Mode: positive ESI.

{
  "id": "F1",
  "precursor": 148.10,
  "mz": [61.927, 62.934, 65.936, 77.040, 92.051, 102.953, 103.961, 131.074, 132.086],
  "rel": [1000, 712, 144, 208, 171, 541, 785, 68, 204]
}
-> Likely inorganic or metal-containing ion. RT = 809 s

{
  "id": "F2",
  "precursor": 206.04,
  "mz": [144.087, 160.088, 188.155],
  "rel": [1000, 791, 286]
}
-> Likely inorganic or metal-containing ion. A better scan would help confirm this. RT = 808 s

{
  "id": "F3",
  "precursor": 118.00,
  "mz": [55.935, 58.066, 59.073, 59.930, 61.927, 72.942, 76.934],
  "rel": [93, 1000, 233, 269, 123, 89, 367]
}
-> Likely inorganic or metal-containing ion. A better scan would help confirm this. RT = 809 s

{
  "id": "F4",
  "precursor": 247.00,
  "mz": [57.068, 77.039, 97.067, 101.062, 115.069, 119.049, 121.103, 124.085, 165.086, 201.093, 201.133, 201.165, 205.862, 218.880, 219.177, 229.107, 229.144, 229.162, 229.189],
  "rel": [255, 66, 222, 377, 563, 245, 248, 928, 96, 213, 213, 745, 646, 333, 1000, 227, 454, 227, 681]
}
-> Likely inorganic or metal-containing ion. A better scan would help confirm this. RT = 808 s

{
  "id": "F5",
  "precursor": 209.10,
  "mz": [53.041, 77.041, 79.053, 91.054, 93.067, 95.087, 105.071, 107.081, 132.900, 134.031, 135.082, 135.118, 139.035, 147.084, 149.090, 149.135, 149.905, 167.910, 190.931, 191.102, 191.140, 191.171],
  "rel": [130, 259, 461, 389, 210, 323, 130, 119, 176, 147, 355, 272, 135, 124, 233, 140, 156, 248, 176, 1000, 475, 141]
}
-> Likely inorganic or metal-containing ion. A better scan would help confirm this. RT = 810 s

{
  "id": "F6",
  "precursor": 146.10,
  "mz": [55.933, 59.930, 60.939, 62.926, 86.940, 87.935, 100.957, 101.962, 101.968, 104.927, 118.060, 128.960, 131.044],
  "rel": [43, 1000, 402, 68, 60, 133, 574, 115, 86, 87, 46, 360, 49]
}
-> Likely inorganic or metal-containing ion. RT = 809 s

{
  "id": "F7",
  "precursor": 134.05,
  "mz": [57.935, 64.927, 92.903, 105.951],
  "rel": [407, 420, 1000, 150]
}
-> Likely inorganic or metal-containing ion. RT = 809 s

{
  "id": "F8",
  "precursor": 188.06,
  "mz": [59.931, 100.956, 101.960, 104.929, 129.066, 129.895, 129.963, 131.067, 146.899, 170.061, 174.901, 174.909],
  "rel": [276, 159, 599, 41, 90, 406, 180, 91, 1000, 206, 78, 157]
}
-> Likely inorganic or metal-containing ion. RT = 808 s

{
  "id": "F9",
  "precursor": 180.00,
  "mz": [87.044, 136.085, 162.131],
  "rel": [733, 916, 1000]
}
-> Likely inorganic or metal-containing ion. A better scan would help confirm this. RT = 810 s

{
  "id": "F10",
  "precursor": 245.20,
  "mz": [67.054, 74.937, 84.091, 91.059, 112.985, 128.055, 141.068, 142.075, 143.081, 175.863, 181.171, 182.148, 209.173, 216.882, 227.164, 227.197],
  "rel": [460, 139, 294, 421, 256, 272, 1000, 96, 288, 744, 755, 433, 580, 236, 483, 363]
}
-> Likely inorganic or metal-containing ion. A better scan would help confirm this. RT = 808 s

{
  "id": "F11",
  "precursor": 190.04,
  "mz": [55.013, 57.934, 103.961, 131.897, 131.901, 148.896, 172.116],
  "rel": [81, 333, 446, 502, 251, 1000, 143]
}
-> Likely inorganic or metal-containing ion. A better scan would help confirm this. RT = 808 s

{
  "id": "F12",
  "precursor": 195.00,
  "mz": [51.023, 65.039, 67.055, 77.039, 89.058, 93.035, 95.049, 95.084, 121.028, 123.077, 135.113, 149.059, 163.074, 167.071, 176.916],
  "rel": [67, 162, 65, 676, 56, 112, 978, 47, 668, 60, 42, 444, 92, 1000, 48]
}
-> Unassigned. RT = 810 s

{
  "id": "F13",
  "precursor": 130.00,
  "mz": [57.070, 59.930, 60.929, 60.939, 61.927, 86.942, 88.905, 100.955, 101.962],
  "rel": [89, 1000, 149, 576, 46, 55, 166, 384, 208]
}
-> Likely inorganic or metal-containing ion. RT = 810 s

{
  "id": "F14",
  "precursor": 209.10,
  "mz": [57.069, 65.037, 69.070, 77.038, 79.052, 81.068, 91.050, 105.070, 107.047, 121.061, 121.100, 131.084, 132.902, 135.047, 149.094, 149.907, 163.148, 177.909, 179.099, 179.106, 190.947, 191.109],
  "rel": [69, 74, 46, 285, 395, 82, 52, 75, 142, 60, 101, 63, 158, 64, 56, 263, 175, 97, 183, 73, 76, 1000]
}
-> Likely inorganic or metal-containing ion. A better scan would help confirm this. RT = 808 s

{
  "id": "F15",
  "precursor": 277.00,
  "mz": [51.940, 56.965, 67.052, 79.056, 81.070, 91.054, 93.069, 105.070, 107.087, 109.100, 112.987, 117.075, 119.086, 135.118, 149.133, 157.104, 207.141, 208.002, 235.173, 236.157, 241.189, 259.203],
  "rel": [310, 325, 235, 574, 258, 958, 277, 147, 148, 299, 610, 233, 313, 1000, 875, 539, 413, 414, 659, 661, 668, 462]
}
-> Unknown. RT = 810 s

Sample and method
Organism: Mus musculus
Acquired on: ABI Sciex 5600 TripleTOF
Sample: treatment: PCB126; genotype: wild type; material: serum
Data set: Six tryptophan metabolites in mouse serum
